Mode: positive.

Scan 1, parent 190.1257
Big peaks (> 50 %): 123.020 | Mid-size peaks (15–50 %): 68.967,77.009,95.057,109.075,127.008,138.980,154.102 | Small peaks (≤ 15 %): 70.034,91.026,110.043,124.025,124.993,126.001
No confident match or formula. Observed at 0.7 min.

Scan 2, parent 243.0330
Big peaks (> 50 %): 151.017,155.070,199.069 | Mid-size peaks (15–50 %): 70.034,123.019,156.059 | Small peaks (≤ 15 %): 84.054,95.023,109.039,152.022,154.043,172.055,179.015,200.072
Small ions: 155.070 C8H11O3+. Observed at 0.9 min.

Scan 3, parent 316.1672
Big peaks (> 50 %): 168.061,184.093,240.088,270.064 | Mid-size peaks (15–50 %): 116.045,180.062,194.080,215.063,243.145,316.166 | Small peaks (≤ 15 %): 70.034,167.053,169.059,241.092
Unknown. Observed at 1.1 min.

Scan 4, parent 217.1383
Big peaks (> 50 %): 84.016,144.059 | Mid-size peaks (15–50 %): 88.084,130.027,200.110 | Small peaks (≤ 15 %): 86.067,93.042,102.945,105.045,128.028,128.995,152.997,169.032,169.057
Unknown. Observed at 1.7 min.

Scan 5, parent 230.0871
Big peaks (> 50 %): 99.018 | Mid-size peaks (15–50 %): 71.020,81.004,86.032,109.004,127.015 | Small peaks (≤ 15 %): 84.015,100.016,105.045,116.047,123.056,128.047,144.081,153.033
Small ions: 99.018 C3H3N2O2+. Observed at 1.9 min.

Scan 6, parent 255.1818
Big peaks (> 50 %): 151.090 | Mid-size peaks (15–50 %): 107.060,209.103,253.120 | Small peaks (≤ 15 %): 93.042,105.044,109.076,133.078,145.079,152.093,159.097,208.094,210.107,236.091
Small ions: 109.076 C6H9N2+, 107.060 C6H7N2+. Observed at 2.2 min.

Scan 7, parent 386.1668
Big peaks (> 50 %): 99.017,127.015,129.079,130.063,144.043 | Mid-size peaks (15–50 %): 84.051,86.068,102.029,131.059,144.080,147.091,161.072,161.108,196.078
Small ions: 161.108 C10H13N2+, 147.091 C9H11N2+. Observed at 2.5 min.

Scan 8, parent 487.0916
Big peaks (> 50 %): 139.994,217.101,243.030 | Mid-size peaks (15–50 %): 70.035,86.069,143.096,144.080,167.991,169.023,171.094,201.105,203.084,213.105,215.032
Small ions: 169.023 C6H5N2O4+, 144.080 C10H10N+. Observed at 2.6 min.

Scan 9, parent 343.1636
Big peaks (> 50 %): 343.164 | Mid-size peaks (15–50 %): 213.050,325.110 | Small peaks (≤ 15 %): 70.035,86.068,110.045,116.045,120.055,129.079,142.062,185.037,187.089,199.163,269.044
Small ions: 120.055 C6H6N3+. Observed at 2.6 min.

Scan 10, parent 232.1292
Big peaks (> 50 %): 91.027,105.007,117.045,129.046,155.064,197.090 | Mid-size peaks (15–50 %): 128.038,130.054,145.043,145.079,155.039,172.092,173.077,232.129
No annotation. Observed at 2.6 min.

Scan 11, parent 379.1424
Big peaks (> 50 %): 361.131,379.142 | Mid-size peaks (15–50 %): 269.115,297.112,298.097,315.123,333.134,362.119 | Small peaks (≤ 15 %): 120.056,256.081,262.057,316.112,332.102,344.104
Neutral losses: H2O to 361.131, H2O + NH3 to 344.104. Formula candidates: C20H19N4O4+ (74% of fragment height). Observed at 2.6 min.

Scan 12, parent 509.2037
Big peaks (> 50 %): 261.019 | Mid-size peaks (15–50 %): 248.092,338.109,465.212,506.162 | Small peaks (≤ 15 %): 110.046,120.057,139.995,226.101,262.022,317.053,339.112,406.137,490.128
Neutral losses: CO2 to 465.212. Observed at 2.7 min.

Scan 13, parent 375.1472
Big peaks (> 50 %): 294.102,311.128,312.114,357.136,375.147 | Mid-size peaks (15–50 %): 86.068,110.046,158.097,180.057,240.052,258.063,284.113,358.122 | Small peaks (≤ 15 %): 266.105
Neutral losses: H2O to 357.136. Formula candidates: C19H24N2O4P+ (76% of fragment height); C16H24N4NaO3S+ (84% of fragment height). Top candidate: [M+H]+ of C19H23N2O4P. If C19H24N2O4P+: fragment formulas: 358.122 C19H21NO4P+, 357.136 C19H22N2O3P+, 158.097 C11H12N+. Observed at 2.7 min.

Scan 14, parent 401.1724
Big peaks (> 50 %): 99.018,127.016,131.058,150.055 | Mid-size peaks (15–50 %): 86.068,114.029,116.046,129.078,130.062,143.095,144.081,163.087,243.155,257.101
Small ions: 144.081 C10H10N+. Observed at 2.7 min.

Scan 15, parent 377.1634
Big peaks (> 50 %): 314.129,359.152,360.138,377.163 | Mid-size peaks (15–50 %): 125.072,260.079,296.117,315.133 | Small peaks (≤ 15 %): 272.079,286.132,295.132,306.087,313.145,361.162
Neutral losses: H2O to 359.152. Formula candidates: C19H26N2O4P+ (83% of fragment height). Observed at 2.8 min.

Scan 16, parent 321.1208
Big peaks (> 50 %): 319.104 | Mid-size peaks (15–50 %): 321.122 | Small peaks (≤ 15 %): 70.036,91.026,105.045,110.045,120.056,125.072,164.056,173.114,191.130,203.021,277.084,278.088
Small ions: 125.072 C6H9N2O+. Formula candidates: C14H17N4O5+ (69% of fragment height). Observed at 2.9 min.

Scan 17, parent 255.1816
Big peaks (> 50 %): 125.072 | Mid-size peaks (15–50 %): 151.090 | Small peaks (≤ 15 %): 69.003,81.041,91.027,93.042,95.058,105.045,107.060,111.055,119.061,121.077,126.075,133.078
Small ions: 111.055 C5H7N2O+, 107.060 C6H7N2+, 105.045 C6H5N2+. Observed at 3.0 min.

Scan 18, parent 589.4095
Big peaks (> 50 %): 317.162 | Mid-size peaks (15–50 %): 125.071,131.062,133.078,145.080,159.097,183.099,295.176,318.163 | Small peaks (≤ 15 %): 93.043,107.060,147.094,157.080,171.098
Small ions: 125.071 C6H9N2O+, 107.060 C6H7N2+. Observed at 3.4 min.

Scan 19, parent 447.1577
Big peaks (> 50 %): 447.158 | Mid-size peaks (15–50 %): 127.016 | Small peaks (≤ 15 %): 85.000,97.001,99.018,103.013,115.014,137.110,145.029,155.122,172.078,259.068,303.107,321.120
No annotation. Observed at 3.5 min.

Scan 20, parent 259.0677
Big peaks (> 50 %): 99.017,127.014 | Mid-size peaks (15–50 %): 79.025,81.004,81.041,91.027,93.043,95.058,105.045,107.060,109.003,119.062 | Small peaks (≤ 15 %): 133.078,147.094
Small ions: 107.060 C6H7N2+, 105.045 C6H5N2+. Observed at 3.6 min.

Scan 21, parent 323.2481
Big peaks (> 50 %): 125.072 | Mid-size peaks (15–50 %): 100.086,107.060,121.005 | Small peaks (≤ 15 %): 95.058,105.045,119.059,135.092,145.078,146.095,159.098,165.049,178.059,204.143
Small ions: 107.060 C6H7N2+, 105.045 C6H5N2+. Observed at 3.7 min.

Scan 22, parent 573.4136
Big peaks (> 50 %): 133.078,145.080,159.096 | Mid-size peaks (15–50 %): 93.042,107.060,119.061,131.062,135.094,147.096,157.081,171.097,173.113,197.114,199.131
Small ions: 119.061 C7H7N2+, 107.060 C6H7N2+. Observed at 3.8 min.

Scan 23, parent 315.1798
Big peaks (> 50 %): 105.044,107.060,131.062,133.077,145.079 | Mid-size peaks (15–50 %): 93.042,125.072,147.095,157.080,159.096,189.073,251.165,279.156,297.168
Neutral losses: H2O to 297.168. Small ions: 125.072 C6H9N2O+, 107.060 C6H7N2+. Observed at 3.8 min.

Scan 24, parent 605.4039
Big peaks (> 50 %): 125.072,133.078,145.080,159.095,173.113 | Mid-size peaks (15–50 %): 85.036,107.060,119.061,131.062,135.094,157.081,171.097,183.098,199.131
Small ions: 107.060 C6H7N2+. Observed at 3.9 min.

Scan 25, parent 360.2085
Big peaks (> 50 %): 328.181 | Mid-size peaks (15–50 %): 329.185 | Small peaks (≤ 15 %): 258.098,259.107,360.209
Tentative composition C23H26N3O+. Confidence 0.52. Observed at 3.9 min.
Ranked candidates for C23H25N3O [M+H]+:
- CON=C1CC(C)(C)Cc2[nH]c(-c3ccncc3)c(Cc3ccccc3)c21 11%
- none of these 89%
Fragment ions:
- m/z 360.209 C23H26N3O+ (precursor)
- m/z 328.181 C22H22N3+ (CH4O lost)

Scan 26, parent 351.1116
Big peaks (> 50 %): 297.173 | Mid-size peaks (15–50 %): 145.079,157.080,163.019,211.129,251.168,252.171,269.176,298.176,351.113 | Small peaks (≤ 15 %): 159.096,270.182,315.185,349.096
Not annotated. Observed at 3.9 min.

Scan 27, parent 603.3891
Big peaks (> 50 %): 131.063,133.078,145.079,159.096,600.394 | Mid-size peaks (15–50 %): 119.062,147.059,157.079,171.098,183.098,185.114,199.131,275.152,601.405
No annotation. Observed at 4.0 min.

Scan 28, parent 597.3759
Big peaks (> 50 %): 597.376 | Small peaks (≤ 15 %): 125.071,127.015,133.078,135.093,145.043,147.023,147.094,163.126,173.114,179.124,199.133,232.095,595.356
Small ions: 125.071 C6H9N2O+. Observed at 4.1 min.

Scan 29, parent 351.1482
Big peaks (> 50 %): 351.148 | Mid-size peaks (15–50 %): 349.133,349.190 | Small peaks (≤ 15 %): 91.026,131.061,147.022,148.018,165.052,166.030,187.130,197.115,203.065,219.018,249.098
Unassigned. Observed at 4.1 min.

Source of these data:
Sample origin: Fistulina hepatica
MS platform: impact HD
Material: mushroom fruiting body tissue
Setting: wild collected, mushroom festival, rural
Extract: methanol
Data set: Mount Pisgah Mushrooms 2019 Samples
Keywords: Mushrooms, Mount Pisgah
